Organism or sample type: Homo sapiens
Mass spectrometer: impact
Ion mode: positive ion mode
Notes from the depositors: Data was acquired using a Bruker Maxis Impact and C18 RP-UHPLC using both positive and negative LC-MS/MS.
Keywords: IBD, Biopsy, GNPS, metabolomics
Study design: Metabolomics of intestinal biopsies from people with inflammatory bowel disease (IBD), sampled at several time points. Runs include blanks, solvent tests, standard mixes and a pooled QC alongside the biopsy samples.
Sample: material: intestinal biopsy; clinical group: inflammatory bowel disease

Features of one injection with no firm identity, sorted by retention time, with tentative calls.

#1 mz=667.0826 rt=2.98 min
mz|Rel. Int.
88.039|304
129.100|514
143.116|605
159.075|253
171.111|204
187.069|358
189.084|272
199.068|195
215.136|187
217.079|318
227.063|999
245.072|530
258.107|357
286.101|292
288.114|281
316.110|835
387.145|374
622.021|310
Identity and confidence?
Mass differences fit C2H7N to 622.021. By mass alone: 88.039 C3H6NO2+. No confident formula. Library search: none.

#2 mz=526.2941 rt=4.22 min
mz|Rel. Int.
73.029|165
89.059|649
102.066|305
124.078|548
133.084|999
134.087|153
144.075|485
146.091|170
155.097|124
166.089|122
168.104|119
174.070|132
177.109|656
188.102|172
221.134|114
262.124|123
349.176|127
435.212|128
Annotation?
By mass alone: 89.059 C4H9O2+, 73.029 C3H5O2+. Possible markers: 89.059 (polyethylene glycol unit). No confident formula. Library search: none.

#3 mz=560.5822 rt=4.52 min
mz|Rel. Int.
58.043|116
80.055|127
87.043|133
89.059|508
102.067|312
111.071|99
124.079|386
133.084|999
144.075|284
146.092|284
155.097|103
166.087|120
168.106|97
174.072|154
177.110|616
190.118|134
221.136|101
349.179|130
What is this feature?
By mass alone: 89.059 C4H9O2+, 87.043 C4H7O2+. Possible markers: 89.059 (polyethylene glycol unit). No confident formula. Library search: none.

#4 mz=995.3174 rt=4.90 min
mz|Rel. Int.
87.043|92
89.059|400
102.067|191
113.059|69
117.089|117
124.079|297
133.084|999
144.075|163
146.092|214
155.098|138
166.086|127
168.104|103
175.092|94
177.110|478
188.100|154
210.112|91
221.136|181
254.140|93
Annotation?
By mass alone: 89.059 C4H9O2+, 87.043 C4H7O2+. Possible markers: 89.059 (polyethylene glycol unit). No confident formula. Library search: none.

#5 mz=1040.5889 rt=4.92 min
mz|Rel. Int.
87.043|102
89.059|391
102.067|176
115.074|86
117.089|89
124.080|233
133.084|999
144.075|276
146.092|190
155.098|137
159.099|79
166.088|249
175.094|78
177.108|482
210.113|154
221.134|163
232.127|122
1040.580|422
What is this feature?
By mass alone: 89.059 C4H9O2+, 87.043 C4H7O2+. Possible markers: 89.059 (polyethylene glycol unit). No confident formula. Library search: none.

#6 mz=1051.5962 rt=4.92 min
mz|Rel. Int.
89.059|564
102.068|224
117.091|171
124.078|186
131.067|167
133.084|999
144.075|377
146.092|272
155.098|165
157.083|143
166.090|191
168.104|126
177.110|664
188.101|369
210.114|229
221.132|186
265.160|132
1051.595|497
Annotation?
By mass alone: 89.059 C4H9O2+. Possible markers: 89.059 (polyethylene glycol unit). No confident formula. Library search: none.

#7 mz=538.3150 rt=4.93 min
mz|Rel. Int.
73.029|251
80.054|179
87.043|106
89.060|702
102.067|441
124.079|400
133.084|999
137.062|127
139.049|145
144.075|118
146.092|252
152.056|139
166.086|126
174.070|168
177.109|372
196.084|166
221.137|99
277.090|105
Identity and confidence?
By mass alone: 144.075 C5H10N3O2+, 89.060 C4H9O2+, 87.043 C4H7O2+, 73.029 C3H5O2+. Possible markers: 89.060 (polyethylene glycol unit). No confident formula. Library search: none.

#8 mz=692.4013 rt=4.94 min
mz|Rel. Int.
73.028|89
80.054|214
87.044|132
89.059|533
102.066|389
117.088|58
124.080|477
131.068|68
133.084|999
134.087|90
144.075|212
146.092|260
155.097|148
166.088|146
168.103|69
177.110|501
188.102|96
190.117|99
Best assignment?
By mass alone: 144.075 C5H10N3O2+, 89.059 C4H9O2+, 87.044 C4H7O2+, 73.028 C3H5O2+. Possible markers: 89.059 (polyethylene glycol unit). No confident formula. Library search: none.
